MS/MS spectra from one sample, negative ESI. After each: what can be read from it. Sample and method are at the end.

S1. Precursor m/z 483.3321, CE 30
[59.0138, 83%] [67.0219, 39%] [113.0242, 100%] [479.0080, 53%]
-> Best ion formula, uncertain: C27H47O7-. Confidence 0.77. The spectrum may be mixed. RT = 271 s.
Peaks: 59.0138: C2H3O2-; 113.0242: C5H5O3-

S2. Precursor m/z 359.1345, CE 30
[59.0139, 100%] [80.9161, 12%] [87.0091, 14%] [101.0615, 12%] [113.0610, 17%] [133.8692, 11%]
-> Best ion formula, uncertain: C16H23O9-. Confidence 0.83. The spectrum may be mixed. RT = 273 s.
Peaks: 59.0139: C2H3O2-; 87.0091: C3H3O3-; 101.0615: C5H9O2-; 113.0610: C6H9O2-

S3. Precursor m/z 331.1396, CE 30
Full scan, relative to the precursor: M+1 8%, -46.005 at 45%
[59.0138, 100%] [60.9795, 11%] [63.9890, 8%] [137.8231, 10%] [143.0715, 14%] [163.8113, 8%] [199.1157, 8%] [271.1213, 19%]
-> Ion formula C15H23O8-; adduct and structure open. A better scan would help confirm this. Confidence 0.92. RT = 281 s.
Peaks: 59.0138: C2H3O2-; 143.0715: C7H11O3-

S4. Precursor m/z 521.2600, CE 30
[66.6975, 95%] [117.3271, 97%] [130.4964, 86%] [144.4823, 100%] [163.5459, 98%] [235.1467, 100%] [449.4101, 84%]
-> Best ion formula, uncertain: C24H41O12-. Another ion of the same compound would help confirm this. Some main peaks are unassigned, so the spectrum may be mixed. The spectrum may be mixed. RT = 298 s

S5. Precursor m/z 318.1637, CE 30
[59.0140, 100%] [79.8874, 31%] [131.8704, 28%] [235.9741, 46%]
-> Ion formula C15H25O7-; adduct and structure open. What was isolated is the M+1 isotope of that ion. The spectrum may be mixed. RT = 298 s

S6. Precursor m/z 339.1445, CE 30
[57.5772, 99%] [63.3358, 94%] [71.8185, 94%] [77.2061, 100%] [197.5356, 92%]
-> Best ion formula, uncertain: C17H23O7-. Another ion of the same compound would help confirm this. The spectrum may be mixed. RT = 300 s

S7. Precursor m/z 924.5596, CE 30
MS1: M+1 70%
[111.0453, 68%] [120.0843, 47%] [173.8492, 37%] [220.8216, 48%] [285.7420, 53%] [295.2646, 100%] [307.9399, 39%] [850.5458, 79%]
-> Best ion formula, uncertain: C49H83NO13P-. Another ion of the same compound would help confirm this. RT = 321 s

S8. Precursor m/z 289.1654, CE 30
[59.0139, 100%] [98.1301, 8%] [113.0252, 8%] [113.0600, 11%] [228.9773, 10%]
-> C14H25O6-; most likely C14H26O6 as [M-H]-. No structure assigned. Confidence 0.85. The spectrum may be mixed. RT = 342 s.
Peaks: 59.0139: C2H3O2-; 113.0252: C5H5O3-; 113.0600: C6H9O2-

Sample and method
Sample origin: Caenorhabditis elegans
MS platform: Thermo Orbitrap ID-X Tribrid
Study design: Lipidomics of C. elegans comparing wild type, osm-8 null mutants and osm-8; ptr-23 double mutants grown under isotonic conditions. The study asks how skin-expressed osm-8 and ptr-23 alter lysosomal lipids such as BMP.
Material: whole worms (day 1 adults)
Method: negative mode lipidomics, C18
Genotype: osm-8(dr170) mutant
Time: day 1 adult
Medium: NGM plates with OP50, 51 mM NaCl
Title: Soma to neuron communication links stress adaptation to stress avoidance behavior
